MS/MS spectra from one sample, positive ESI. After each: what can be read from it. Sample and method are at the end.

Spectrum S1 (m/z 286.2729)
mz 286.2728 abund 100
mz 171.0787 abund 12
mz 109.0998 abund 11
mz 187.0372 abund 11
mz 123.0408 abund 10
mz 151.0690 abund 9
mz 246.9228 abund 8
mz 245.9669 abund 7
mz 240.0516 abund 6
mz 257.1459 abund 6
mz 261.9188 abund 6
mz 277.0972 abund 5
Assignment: Ion formula probably C17H36NO2+. Observed at 6.6 min.

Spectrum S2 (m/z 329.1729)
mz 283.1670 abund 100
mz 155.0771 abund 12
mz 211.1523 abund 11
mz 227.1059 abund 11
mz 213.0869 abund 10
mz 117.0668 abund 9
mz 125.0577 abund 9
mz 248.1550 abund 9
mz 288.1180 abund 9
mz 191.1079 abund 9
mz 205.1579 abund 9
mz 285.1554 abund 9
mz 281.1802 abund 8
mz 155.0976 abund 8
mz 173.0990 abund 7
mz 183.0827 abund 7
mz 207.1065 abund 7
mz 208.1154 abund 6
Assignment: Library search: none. Formula candidates: C20H25O4+ (29% of fragment height). Losses from the precursor: CH2O2 to 283.1670. Observed at 6.9 min.

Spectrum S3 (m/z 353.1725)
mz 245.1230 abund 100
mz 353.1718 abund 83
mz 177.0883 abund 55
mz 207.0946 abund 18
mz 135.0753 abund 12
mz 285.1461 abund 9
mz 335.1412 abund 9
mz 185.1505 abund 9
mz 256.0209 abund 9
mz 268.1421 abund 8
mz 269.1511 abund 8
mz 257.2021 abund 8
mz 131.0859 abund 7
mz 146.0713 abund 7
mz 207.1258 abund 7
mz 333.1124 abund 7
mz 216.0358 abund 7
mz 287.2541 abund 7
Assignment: Ion formula probably C20H26NaO4+. Another ion of the same compound would help confirm this. Observed at 7.1 min.

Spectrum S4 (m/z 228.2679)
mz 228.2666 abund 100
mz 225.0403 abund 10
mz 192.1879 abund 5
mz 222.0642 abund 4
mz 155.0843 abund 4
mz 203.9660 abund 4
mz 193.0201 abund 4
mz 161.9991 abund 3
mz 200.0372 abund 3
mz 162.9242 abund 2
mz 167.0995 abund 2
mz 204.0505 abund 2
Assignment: Ion formula probably C15H34N+. Observed at 7.1 min.

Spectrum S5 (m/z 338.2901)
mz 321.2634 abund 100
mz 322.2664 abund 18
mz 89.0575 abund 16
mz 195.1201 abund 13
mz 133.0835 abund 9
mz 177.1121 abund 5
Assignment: Ion formula probably C17H40NO5+. Another ion of the same compound would help confirm this. Observed at 7.5 min.

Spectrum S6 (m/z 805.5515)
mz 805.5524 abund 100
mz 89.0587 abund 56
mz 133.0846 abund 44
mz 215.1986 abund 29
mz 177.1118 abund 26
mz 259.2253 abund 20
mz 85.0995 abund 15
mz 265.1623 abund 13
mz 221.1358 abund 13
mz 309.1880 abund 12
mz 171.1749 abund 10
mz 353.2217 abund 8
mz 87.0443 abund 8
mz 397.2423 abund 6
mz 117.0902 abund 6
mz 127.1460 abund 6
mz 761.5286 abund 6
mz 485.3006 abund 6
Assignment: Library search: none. No confident formula. Small ions: 117.0902 C6H13O2+, 89.0587 C4H9O2+. Observed at 7.8 min.

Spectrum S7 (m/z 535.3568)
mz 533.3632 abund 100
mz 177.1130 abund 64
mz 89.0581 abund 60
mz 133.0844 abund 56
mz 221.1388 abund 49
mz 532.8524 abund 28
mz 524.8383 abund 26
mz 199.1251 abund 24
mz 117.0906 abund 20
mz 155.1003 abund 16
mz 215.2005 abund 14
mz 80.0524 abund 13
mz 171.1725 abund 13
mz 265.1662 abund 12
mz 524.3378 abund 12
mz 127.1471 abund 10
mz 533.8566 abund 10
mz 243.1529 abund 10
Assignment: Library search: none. No confident formula. Small ions: 127.1471 C9H19+, 117.0906 C6H13O2+. Observed at 7.8 min.

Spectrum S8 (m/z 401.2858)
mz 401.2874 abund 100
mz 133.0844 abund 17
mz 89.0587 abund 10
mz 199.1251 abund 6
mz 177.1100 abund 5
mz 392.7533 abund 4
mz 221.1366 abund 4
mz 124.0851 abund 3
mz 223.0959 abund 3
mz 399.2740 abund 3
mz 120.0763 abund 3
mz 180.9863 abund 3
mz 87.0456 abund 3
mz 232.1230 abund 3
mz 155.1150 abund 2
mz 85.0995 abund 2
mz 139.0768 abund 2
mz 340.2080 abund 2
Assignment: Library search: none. No confident formula. Small ions: 89.0587 C4H9O2+. Observed at 7.9 min.

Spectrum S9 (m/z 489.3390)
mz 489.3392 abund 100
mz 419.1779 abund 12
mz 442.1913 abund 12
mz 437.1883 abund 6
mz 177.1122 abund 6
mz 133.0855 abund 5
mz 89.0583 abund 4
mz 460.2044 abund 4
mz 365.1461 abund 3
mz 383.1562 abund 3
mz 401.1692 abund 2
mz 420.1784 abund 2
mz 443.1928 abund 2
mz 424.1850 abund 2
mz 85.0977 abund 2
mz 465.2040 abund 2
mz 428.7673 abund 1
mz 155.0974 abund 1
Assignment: The ion is C24H50NaO8+. Another ion of the same compound would help confirm this. Observed at 7.9 min.

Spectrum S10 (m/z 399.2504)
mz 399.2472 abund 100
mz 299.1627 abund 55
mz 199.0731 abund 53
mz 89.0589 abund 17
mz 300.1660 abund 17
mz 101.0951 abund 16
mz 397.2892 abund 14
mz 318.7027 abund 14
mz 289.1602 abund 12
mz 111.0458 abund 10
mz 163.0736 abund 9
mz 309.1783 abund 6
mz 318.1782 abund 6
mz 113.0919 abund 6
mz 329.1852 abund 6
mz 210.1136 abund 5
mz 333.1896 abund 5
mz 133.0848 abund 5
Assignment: The ion is C18H40O7P+. Observed at 8.3 min.

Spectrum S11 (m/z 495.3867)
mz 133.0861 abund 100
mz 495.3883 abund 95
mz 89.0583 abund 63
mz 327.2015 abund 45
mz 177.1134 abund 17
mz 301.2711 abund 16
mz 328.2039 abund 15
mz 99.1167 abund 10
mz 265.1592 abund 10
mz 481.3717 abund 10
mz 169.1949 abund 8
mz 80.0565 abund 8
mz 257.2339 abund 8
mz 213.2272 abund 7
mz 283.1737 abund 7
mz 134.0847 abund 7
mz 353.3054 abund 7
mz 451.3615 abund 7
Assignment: Ion formula probably C26H55O8+. Observed at 8.8 min.

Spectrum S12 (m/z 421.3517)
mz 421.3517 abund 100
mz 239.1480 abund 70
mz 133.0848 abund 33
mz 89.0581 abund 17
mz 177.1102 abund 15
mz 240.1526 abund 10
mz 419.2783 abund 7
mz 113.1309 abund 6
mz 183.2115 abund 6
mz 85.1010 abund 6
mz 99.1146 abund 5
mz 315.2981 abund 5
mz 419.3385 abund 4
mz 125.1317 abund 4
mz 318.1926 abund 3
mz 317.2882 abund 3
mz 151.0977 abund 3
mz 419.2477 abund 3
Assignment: Ion formula probably C23H49O6+. This spectrum alone may not be enough to confirm it. Estimated probability 0.66. Observed at 8.8 min.
Fragment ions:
  421.3517 C23H49O6+ (precursor)
  239.1480 C10H23O6+
  125.1317 C9H17+
  113.1309 C8H17+
  85.1010 C6H13+
Structure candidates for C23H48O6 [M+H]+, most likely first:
  2-[2-[2-[2-(2-tridecoxyethoxy)ethoxy]ethoxy]ethoxy]ethanol, CCCCCCCCCCCCCOCCOCCOCCOCCOCCO: 0.19
  CC(C)CCCCCCCCCCOCCOCCOCCOCCOCCO: 0.03
  none of these: 0.78

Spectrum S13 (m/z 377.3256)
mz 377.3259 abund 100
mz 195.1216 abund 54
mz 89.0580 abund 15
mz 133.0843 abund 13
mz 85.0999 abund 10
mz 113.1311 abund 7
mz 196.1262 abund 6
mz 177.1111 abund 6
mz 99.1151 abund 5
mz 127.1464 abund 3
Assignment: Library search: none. Formula candidates: C21H45O5+ (53% of fragment height). The first would be C21H44O5 as [M+H]+. If C21H45O5+: fragment formulas: 195.1216 C8H19O5+, 127.1464 C9H19+, 113.1311 C8H17+, 85.0999 C6H13+. Observed at 8.9 min.

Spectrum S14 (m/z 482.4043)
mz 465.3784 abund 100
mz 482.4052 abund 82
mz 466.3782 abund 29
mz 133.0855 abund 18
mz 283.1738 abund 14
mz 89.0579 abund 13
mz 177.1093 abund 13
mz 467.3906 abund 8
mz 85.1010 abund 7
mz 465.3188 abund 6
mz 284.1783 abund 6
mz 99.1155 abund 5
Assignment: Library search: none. No confident formula. Small ions: 133.0855 C6H13O3+, 85.1010 C6H13+. Observed at 9.1 min.

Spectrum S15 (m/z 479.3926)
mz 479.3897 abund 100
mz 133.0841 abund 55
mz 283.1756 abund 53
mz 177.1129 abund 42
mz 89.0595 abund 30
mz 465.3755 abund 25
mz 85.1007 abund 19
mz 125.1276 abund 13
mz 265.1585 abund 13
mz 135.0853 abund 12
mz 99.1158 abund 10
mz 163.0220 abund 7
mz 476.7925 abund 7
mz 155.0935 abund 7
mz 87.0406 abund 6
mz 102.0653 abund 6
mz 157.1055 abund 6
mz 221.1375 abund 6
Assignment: Likely formula C26H54O7 ([M+H]+, ion C26H55O7+). Observed at 9.3 min.

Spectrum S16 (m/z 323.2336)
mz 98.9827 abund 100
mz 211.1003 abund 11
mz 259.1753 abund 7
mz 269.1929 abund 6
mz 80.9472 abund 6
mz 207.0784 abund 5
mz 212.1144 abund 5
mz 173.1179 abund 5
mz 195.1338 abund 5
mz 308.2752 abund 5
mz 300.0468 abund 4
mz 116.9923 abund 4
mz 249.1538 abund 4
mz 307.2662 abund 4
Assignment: Tentatively Bis(2-ethylhexyl) phosphate, CCCCC(CC)COP(=O)(O)OCC(CC)CCCC or a related isomer (C16H35O4P, [M+H]+). Likely class: Organic phosphoric acids and derivatives. Estimated probability 0.63. Observed at 9.4 min.
Fragment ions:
  98.9827 H4O4P+
Structure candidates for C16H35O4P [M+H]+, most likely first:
  Bis(2-ethylhexyl) phosphate, CCCCC(CC)COP(=O)(O)OCC(CC)CCCC: 0.43
  none of these: 0.57

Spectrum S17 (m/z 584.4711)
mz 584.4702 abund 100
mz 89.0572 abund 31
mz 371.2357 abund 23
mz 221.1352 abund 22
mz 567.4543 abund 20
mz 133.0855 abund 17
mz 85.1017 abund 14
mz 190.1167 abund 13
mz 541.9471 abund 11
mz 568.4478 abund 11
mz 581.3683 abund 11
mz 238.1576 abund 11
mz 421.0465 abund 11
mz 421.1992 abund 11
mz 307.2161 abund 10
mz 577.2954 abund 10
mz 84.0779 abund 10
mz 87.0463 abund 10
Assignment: Ion formula probably C30H66NO9+. Some main peaks are unassigned, so the spectrum may be mixed. Observed at 9.4 min.

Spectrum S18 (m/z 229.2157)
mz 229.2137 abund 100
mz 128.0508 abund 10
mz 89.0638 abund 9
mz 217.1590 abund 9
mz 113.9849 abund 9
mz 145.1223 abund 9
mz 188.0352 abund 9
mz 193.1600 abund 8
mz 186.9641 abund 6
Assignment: Ion formula probably C14H29O2+. Observed at 9.5 min.

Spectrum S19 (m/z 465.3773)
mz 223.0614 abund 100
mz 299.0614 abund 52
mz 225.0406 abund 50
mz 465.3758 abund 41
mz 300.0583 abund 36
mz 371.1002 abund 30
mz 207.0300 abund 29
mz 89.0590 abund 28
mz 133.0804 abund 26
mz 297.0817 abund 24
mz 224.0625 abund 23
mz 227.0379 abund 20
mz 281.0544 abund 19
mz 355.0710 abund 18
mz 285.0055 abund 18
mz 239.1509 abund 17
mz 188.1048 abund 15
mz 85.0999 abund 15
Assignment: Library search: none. No confident formula. Small ions: 89.0590 C4H9O2+, 85.0999 C6H13+. Observed at 9.5 min.

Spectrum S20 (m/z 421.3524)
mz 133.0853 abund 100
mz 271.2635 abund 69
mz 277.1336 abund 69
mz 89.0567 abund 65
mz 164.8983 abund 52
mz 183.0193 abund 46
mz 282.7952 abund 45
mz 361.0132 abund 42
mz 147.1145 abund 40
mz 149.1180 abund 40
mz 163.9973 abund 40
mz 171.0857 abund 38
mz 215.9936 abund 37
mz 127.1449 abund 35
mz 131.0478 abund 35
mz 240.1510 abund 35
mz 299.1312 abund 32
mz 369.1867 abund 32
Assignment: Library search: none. No confident formula. Small ions: 171.0857 C6H11N4O2+, 133.0853 C6H13O3+. Observed at 9.5 min.

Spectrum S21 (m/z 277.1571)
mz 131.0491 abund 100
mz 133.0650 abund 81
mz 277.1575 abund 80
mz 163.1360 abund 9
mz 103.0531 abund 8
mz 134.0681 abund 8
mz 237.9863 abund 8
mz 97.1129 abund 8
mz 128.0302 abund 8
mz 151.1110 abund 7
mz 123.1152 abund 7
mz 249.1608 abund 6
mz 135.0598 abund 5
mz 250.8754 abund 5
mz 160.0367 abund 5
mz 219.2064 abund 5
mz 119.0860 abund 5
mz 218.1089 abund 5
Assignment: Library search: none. No confident formula. Small ions: 151.1110 C10H15O+, 123.1152 C9H15+, 103.0531 C8H7+. Observed at 9.6 min.

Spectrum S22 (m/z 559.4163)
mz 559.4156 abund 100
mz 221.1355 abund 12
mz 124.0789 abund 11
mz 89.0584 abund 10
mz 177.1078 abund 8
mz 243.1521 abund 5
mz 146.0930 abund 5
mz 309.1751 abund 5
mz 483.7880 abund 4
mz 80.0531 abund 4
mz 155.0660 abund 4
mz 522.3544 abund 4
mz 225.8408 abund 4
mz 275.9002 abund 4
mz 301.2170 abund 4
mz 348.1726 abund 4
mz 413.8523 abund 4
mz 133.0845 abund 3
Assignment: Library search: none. No confident formula. Small ions: 89.0584 C4H9O2+. Observed at 9.6 min.

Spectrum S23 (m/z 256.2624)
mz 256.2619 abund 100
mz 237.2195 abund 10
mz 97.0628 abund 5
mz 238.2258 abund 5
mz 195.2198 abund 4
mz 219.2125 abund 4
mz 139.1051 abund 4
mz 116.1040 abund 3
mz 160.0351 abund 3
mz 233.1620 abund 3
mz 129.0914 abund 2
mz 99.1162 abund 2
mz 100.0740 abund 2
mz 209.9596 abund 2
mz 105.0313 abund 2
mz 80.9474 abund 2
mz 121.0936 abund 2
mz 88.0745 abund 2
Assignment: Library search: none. No confident formula. Small ions: 99.1162 C7H15+, 88.0745 C4H10NO+. Observed at 9.7 min.

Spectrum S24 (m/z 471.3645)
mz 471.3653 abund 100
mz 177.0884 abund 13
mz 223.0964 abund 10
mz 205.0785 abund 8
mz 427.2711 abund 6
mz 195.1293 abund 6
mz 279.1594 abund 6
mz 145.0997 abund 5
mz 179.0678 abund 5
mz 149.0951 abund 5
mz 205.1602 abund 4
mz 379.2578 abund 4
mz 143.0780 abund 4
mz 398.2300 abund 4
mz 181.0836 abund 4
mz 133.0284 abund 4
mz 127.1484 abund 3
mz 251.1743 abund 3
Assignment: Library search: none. No confident formula. Small ions: 149.0951 C10H13O+, 145.0997 C11H13+. Observed at 9.8 min.

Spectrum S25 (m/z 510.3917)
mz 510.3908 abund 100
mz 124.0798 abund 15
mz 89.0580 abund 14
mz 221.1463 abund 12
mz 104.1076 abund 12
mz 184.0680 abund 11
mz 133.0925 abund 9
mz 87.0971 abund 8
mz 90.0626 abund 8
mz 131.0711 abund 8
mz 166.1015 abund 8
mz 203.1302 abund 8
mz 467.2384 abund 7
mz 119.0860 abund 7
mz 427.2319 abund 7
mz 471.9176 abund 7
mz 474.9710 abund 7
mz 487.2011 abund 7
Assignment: Ion formula probably C26H57NO6P+. Observed at 9.8 min.

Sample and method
Source given for the study: Sediment community
Acquired on: maXis
This injection: material: sediment extract; extract: methanol; method: maXis
Data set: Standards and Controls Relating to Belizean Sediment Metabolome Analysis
Keywords: Sediment metabolome
MassIVE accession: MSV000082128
